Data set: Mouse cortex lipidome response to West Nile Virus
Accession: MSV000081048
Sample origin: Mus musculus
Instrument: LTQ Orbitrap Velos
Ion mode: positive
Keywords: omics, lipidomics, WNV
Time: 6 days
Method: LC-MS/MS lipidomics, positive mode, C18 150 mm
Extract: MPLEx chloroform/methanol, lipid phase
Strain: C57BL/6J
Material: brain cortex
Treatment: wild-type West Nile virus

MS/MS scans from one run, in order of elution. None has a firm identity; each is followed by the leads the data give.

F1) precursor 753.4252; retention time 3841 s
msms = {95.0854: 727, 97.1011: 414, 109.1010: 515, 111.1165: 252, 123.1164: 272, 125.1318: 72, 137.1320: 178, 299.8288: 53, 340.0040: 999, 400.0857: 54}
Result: Low-mass fragments fit 137.1320 C10H17+, 125.1318 C9H17+, 123.1164 C9H15+, 111.1165 C8H15+, 109.1010 C8H13+, 97.1011 C7H13+, 95.0854 C7H11+. No formula scored well. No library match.

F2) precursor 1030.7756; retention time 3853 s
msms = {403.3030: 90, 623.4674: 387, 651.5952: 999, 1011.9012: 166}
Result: Best ion formula, uncertain: C61H109NO9P+. A better scan would help confirm this.
Peak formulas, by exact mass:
623.4674: C40H63O5+
651.5952: C44H77NO2+•
Chance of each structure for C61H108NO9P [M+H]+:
0.06 CCC=CCC=CCC=CCCCCCCCCCC(=O)OCC(COP(=O)(O)OCCNC(=O)CCCCCCCCCCCCCCC)OC(=O)CCCCCCCCCC=CCC=CCC=CCC
0.03 CCC=CCC=CCC=CCC=CCC=CCC=CCCCCCCCCCCCCCCCCC(=O)OCC(COP(=O)(O)OCCNC(=O)CCCCCCCCCCCCCCC)OC(=O)CCC
0.03 CCC=CCC=CCC=CCCCCCCCCCC(=O)OC(COC(=O)CCCCCCC=CCC=CCC=CCCCCC)COP(=O)(O)OCCNC(=O)CCCCCCCCCCCCCCC
0.88 none of these

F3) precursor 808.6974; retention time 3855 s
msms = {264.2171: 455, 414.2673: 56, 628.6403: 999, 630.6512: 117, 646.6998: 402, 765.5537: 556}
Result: Likely formula C49H95NO8 ([M+H-H2O]+, ion C49H94NO7+). A better scan would help confirm this.
Peak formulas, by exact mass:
264.2171: C13H30NO4+
628.6403: C43H82NO+
630.6512: C43H84NO+

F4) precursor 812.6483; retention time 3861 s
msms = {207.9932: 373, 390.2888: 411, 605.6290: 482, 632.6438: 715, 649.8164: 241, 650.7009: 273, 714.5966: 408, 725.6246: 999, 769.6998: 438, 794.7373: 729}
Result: Composition C47H91NO7P+; not identified further. A better scan would help confirm this.

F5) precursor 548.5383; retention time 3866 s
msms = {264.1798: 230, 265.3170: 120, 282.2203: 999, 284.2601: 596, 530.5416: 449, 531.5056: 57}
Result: Composition C36H70NO2+; not identified further. A better scan would help confirm this.

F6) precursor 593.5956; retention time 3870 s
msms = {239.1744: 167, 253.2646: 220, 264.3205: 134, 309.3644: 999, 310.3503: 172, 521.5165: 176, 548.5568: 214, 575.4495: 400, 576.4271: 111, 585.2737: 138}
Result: Composition C38H77N2O2+; not identified further. A better scan would help confirm this.

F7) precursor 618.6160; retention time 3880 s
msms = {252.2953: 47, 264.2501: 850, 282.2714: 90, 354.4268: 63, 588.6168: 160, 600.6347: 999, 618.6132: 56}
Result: Likely inorganic or metal-containing ion.

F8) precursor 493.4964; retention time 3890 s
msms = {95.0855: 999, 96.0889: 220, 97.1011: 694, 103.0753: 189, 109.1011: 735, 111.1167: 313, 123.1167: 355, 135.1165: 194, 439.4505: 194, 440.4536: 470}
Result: Best ion formula, uncertain: C33H65O2+. Another ion of the same compound would help confirm this.
Peak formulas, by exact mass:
95.0855: C7H11+
97.1011: C7H13+
103.0753: C5H11O2+
109.1011: C8H13+
111.1167: C8H15+
123.1167: C9H15+
135.1165: C10H15+
439.4505: C29H59O2+ (loss of C4H6)

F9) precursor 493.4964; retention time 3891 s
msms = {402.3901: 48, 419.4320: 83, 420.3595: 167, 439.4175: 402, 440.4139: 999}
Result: Best ion formula, uncertain: C33H65O2+. Another ion of the same compound would help confirm this. Much of the strong signal is not assigned to this ion.

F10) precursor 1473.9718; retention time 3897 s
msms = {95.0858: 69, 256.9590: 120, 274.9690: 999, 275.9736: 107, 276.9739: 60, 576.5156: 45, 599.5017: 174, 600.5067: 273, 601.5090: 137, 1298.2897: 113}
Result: A weak lead: CL 72:7, C81H144O17P2, [M+Na]+. A better scan would help confirm this.
Peak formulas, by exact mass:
95.0858: C7H11+
256.9590: C3H8NaO8P2+
274.9690: C3H10NaO9P2+

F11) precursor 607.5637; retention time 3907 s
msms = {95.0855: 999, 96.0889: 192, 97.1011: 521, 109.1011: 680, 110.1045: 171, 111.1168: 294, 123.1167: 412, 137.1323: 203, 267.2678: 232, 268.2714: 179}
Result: Composition C39H75O4+; not identified further. Likely class: Glycerolipids.
Peak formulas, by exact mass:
95.0855: C7H11+
97.1011: C7H13+
109.1011: C8H13+
111.1168: C8H15+
123.1167: C9H15+
137.1323: C10H17+
267.2678: C18H35O+

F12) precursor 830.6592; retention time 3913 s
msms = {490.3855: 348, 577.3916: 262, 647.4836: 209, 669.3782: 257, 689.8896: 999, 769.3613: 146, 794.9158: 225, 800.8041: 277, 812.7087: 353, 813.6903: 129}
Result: Best ion formula, uncertain: C47H93NO8P+.

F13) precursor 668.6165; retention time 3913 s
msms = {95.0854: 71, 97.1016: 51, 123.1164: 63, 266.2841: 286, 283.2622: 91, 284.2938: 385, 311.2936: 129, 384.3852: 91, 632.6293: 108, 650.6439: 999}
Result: Best ion formula, uncertain: C41H82NO5+. A better scan would help confirm this. Much of the strong signal is not assigned to this ion.

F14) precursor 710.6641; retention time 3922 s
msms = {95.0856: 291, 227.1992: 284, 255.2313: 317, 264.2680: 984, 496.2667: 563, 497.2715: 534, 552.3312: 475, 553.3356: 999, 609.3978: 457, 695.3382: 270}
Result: Best ion formula, uncertain: C44H88NO5+.

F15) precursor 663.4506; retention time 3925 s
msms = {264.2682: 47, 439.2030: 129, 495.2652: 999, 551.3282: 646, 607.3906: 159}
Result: [M+H]+ of C42H63O4P, probably Tris(2,4-di-tert-butylphenyl)phosphate, CC(C)(C)c1ccc(OP(=O)(Oc2ccc(C(C)(C)C)cc2C(C)(C)C)Oc2ccc(C(C)(C)C)cc2C(C)(C)C)c(C(C)(C)C)c1. Likely class: Organic phosphoric acids and derivatives.
Peak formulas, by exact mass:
439.2030: C26H32O4P+
495.2652: C30H40O4P+
551.3282: C34H48O4P+
607.3906: C38H56O4P+ (loss of C4H8)
Chance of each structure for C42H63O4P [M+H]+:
0.80 Tris(2,4-di-tert-butylphenyl)phosphate, CC(C)(C)c1ccc(OP(=O)(Oc2ccc(C(C)(C)C)cc2C(C)(C)C)Oc2ccc(C(C)(C)C)cc2C(C)(C)C)c(C(C)(C)C)c1
0.04 tris(3,5-ditert-butylphenyl) phosphate, CC(C)(C)c1cc(OP(=O)(Oc2cc(C(C)(C)C)cc(C(C)(C)C)c2)Oc2cc(C(C)(C)C)cc(C(C)(C)C)c2)cc(C(C)(C)C)c1
0.16 none of these

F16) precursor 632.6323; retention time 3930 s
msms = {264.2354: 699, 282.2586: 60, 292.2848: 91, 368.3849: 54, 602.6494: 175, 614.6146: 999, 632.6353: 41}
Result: Composition C42H82NO2+; not identified further. A better scan would help confirm this.

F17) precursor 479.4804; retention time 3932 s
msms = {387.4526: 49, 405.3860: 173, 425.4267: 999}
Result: Composition C32H63O2+; not identified further. A better scan would help confirm this. Much of the strong signal is not assigned to this ion.

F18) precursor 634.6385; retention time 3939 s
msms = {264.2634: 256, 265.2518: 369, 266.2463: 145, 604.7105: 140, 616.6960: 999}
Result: Best ion formula, uncertain: C42H82NO2+. The selected precursor is its M+2 isotope peak.

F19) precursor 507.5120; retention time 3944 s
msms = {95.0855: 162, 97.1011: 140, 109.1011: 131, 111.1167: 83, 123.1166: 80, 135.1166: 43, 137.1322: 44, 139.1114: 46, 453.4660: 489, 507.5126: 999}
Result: Best ion formula, uncertain: C34H67O2+.
Peak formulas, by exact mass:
95.0855: C7H11+
97.1011: C7H13+
109.1011: C8H13+
111.1167: C8H15+
123.1166: C9H15+
135.1166: C10H15+
137.1322: C10H17+
139.1114: C9H15O+
453.4660: C30H61O2+ (loss of C4H6)
507.5126: C34H67O2+ (precursor)

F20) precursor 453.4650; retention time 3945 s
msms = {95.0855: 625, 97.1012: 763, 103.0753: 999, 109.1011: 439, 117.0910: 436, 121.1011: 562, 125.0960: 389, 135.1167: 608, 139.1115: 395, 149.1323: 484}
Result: [M+H]+ of C30H60O2; a weak lead is methyl nonacosanoate, CCCCCCCCCCCCCCCCCCCCCCCCCCCCC(=O)OC or something close to it. Likely class: Fatty Acyls.
Peak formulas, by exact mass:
95.0855: C7H11+
97.1012: C7H13+
103.0753: C5H11O2+
109.1011: C8H13+
117.0910: C6H13O2+
121.1011: C9H13+
125.0960: C8H13O+
135.1167: C10H15+
139.1115: C9H15O+
149.1323: C11H17+
Chance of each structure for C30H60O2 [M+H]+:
0.37 methyl nonacosanoate, CCCCCCCCCCCCCCCCCCCCCCCCCCCCC(=O)OC
0.06 ethyl octacosanoate, CCCCCCCCCCCCCCCCCCCCCCCCCCCC(=O)OCC
0.04 Octyl docosanoate, CCCCCCCCCCCCCCCCCCCCCC(=O)OCCCCCCCC
0.53 none of these

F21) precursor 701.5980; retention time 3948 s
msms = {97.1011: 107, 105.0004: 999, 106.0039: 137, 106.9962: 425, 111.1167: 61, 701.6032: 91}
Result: Low-mass fragments fit 111.1167 C8H15+, 97.1011 C7H13+. No formula scored well. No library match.

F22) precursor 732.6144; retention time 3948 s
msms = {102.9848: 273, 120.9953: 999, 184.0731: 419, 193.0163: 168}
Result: Tentative formulas, best first: C42H86NO6S+ (score 0.15, explains 91%). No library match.

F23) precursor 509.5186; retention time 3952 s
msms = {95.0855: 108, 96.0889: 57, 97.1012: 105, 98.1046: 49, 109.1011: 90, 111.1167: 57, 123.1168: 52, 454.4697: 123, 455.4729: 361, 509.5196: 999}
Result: Low-mass fragments fit 123.1168 C9H15+, 111.1167 C8H15+, 109.1011 C8H13+, 97.1012 C7H13+, 95.0855 C7H11+. No formula scored well. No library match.

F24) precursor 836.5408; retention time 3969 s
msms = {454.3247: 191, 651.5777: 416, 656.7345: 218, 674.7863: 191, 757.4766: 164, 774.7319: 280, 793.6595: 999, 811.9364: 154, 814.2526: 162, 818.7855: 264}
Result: Best ion formula, uncertain: C46H79NO10P+.

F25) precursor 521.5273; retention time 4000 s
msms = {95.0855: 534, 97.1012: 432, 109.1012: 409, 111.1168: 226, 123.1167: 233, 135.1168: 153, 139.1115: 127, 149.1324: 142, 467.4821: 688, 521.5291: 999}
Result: Likely inorganic or metal-containing ion. A better scan would help confirm this.

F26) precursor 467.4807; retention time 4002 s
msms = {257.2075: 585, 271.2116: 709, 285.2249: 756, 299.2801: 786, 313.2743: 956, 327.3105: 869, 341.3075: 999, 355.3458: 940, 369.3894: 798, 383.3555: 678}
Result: Best ion formula, uncertain: C31H63O2+. A better scan would help confirm this. Much of the strong signal is not assigned to this ion.

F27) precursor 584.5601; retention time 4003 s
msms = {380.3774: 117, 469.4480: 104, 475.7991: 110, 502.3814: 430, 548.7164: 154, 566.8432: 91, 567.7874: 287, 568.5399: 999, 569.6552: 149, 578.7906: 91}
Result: Best ion formula, uncertain: C36H74NO4+. A better scan would help confirm this.

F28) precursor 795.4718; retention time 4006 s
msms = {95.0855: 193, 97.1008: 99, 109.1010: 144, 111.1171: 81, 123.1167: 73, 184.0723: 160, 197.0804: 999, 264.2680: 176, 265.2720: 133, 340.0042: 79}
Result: Low-mass fragments fit 123.1167 C9H15+, 111.1171 C8H15+, 109.1010 C8H13+, 97.1008 C7H13+, 95.0855 C7H11+. No formula scored well. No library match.

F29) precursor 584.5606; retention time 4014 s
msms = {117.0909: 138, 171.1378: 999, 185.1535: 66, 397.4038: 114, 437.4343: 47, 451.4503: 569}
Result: [M+NH4]+ of C36H70O4; a weak lead is FAHFA 36:0, CCCCCCCCCCCCCCCCCC(=O)OC(CCCCCCCCC)CCCCCCCC(=O)O or something close to it. A better scan would help confirm this.
Peak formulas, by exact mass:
117.0909: C6H13O2+
171.1378: C10H19O2+
185.1535: C11H21O2+
397.4038: C26H53O2+
437.4343: C29H57O2+
451.4503: C30H59O2+

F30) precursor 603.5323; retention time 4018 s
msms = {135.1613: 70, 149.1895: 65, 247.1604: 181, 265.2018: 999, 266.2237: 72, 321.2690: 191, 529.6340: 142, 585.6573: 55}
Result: Composition C39H71O4+; not identified further. A better scan would help confirm this.

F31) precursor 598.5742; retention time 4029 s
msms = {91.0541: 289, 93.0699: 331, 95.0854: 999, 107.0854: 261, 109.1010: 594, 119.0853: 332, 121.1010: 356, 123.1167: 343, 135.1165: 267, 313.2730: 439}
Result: Best ion formula, uncertain: C37H76NO4+.
Peak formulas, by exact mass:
91.0541: C7H7+
93.0699: C7H9+
95.0854: C7H11+
107.0854: C8H11+
109.1010: C8H13+
119.0853: C9H11+
121.1010: C9H13+
123.1167: C9H15+
135.1165: C10H15+
313.2730: C19H37O3+

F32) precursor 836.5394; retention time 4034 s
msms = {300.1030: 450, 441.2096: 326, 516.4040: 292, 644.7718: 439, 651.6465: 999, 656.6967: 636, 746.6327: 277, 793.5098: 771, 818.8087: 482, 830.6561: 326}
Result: Composition C46H79NO10P+; not identified further. A better scan would help confirm this.

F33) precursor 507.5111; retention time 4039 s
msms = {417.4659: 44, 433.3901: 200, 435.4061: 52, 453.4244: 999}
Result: Best ion formula, uncertain: C34H67O2+. A better scan would help confirm this. Much of the strong signal is not assigned to this ion.

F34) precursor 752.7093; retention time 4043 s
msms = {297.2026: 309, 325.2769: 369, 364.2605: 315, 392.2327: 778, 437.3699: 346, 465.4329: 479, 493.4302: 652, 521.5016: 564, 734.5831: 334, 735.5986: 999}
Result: Best ion formula, uncertain: C47H94NO5+.
